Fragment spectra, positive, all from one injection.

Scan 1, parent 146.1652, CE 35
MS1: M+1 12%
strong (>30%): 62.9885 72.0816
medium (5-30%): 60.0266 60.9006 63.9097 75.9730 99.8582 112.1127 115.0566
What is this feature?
Tentatively spermidine, NCCCCNCCCN (C7H19N3, [M+H]+). Much of the strong signal is not assigned to this ion. Retention 15.0 min.

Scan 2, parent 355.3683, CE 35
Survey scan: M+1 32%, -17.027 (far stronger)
strong (>30%): 69.0707 [C5H9+] 83.0862 [C6H11+] 97.1017 [C7H13+] 304.8779 321.3160 338.3422 [C22H44NO+]
medium (5-30%): 57.0708 [C4H9+] 63.9412 63.9699 71.0863 [C5H11+] 81.0706 [C6H9+] 91.0580 95.0862 [C7H11+] 109.1016 [C8H13+] 111.1173 [C8H15+] 123.1170 [C9H15+] 135.1171 [C10H15+] 139.1115 [C9H15O+] 163.1482 [C12H19+] 303.3049 304.8603
Annotation?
Ion C22H47N2O+, likely [M+NH4]+ of C22H43NO; structure open. (p = 0.80). Retention 15.0 min.

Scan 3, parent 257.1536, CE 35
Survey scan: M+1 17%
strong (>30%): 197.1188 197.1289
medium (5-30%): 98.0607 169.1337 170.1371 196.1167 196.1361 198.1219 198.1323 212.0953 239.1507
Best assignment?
Best ion formula, uncertain: C17H21O2+. The call may need more than this one scan. Much of the strong signal is not assigned to this ion. Retention 15.0 min.

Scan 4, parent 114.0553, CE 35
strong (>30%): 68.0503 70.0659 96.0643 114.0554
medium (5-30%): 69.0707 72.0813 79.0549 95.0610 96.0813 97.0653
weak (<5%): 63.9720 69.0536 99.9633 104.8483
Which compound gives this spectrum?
Ion C5H8NO2+, likely [M+H]+ of C5H7NO2; structure open. The spectrum may be mixed. Retention 15.1 min.

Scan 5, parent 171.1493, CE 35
strong (>30%): 89.0715 [C3H9N2O+] 125.1076 [C7H13N2+] 171.1494 [C9H19N2O+ precursor]
medium (5-30%): 72.0451 [C3H6NO+] 83.0862 [C6H11+] 154.0866
Annotation?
Ion C9H19N2O+, likely [M+H]+ of C9H18N2O; structure open. (p = 0.81) The spectrum may be mixed. Retention 15.1 min.

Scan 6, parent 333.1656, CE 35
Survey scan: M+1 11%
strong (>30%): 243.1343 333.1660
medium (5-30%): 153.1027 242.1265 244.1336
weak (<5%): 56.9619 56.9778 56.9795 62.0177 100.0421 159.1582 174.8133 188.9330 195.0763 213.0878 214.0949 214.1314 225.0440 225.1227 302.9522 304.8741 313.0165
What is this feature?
Losses from the precursor: C6H12O6 to 153.1027. Small ions: 153.1027 C8H13N2O+. Tentative formulas, best first: C14H25N2O7+ (42% of fragment height). Retention 15.1 min.

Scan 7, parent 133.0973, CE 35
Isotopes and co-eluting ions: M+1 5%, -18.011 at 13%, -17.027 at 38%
strong (>30%): 70.0659 [C4H8N+] 116.0710 [C5H10NO2+]
weak (<5%): 115.0871 [C5H11N2O+]
What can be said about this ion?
Likely Ornithine, NCCCC(N)C(=O)O (C5H12N2O2, [M+H]+). Likely class: Carboxylic acids and derivatives. (p = 0.83). Retention 15.1 min.
Possible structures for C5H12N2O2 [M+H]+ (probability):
- 0.83 Ornithine, NCCCC(N)C(=O)O
- 0.17 something else

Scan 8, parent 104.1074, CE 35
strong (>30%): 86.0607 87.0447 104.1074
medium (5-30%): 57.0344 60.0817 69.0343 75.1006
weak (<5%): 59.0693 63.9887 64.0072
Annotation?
Composition C5H14NO+; not identified further. The spectrum may be mixed. Retention 15.1 min.

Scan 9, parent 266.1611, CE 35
strong (>30%): 84.0814 [C5H10N+] 110.0717 [C5H8N3+] 129.1025 [C6H13N2O+] 202.1314 [C7H16N5O2+] 249.1347 [C12H17N4O2+] 266.1612 [C12H20N5O2+ precursor]
medium (5-30%): 58.0659 [C3H8N+] 100.0763 [C5H10NO+] 115.1093 176.1182 [C10H14N3+] 179.1285 197.1288 [C10H17N2O2+] 221.1402 231.1243 [C12H15N4O+] 248.1504 250.1382
weak (<5%): 248.1134
What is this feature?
Composition C12H20N5O2+; not identified further. Likely class: Carboxylic acids and derivatives. A better scan would help confirm this. (p = 0.95) The spectrum may be mixed. Retention 15.1 min.
Possible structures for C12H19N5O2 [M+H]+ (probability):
- 0.12 NCCCCC1NC(=O)C(Cc2cnc[nH]2)NC1=O (in silico)
- 0.88 something else

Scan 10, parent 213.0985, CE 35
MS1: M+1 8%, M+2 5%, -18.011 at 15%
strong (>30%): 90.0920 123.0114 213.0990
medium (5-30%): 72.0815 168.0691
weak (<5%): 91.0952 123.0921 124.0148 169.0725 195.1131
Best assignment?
Composition C7H18NO4S+; not identified further. Likely class: Organic sulfonic acids and derivatives. The selected precursor is its M+1 isotope peak. (p = 0.98). Retention 15.1 min.

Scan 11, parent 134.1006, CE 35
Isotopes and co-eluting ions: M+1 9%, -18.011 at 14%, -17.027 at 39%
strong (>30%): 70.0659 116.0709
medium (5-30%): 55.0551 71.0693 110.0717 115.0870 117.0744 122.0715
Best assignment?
Likely Ornithine, NCCCC(N)C(=O)O (C5H12N2O2, [M+H]+). Likely class: Carboxylic acids and derivatives. The selected precursor is its M+1 isotope peak. (p = 0.77). Retention 15.1 min.

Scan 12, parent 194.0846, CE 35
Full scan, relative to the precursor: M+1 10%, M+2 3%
strong (>30%): 72.0815 [C4H10N+] 194.0848 [C7H16NO3S+ precursor]
medium (5-30%): 70.0659 [C4H8N+] 98.0606 [C5H8NO+] 123.0114 [C3H7O3S+] 125.0712 135.0443 163.0390 166.1340 167.1181
weak (<5%): 58.0659 [C3H8N+] 71.0737 97.0764 147.0806
What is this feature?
Best ion formula, uncertain: C7H16NO3S+. (p = 0.77). Retention 15.1 min.
Possible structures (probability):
- 0.15 3-[2-hydroxypropyl(methyl)amino]propane-1-sulfonic acid, CC(O)CN(C)CCCS(=O)(=O)O as [M+H-H2O]+
- 0.12 C=C[N+](C)(C)CCCS(=O)(=O)O as [M]+ (in silico)
- 0.05 C[N+](C)(CCO)CCCS(=O)(=O)[O-] as [M+H-H2O]+
- 0.68 something else

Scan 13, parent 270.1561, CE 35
strong (>30%): 210.1239 [C10H16N3O2+] 211.1080 [C10H15N2O3+] 270.1566 [C11H20N5O3+ precursor]
medium (5-30%): 59.0242 70.0659 [C4H8N+] 115.0868 [C5H11N2O+] 116.8509 139.0026 [C4HN3O3+•] 164.1182 [C9H14N3+] 182.1297 [C9H16N3O+] 183.1126 [C9H15N2O2+] 183.1494 [C10H19N2O+] 192.1138 [C10H14N3O+] 193.0973 [C10H13N2O2+] 211.1442 212.0954 212.1114 252.1460 [C11H18N5O2+]
weak (<5%): 50.9422
Annotation?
Ion C11H20N5O3+, likely [M+H]+ of C11H19N5O3; structure open. A better scan would help confirm this. (p = 0.92). Retention 15.1 min.

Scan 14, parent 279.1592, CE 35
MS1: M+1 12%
strong (>30%): 149.0236 [C8H5O3+]
medium (5-30%): 57.0707 [C4H9+] 95.0610
Annotation?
Tentatively Dibutyl phthalate, CCCCOC(=O)c1ccccc1C(=O)OCCCC or a related isomer (C16H22O4, [M+H]+). Likely class: Benzene and substituted derivatives. (p = 0.60). Retention 15.1 min.
Possible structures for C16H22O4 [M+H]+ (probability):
- 0.39 Dibutyl phthalate, CCCCOC(=O)c1ccccc1C(=O)OCCCC
- 0.10 Diisobutyl phthalate, CC(C)COC(=O)c1ccccc1C(=O)OCC(C)C
- 0.04 Octyl hydrogen phthalate, CCCCCCCCOC(=O)c1ccccc1C(=O)O
- 0.04 MEHP, CCCCC(CC)COC(=O)c1ccccc1C(=O)O
- 0.43 something else

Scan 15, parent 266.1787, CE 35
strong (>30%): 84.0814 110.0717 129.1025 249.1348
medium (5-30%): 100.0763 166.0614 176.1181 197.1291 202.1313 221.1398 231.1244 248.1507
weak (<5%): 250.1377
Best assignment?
Not annotated. The spectrum may be mixed. Retention 15.1 min.

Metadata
Organism: Bacteroides fragilis
Instrument: Thermo Q-Exactive HF
Method: HILIC-HRMS
Strain: ATCC 25285
Time: 24 h
Treatment: 13C-labelled inulin tracer
Material: microbial cells
Data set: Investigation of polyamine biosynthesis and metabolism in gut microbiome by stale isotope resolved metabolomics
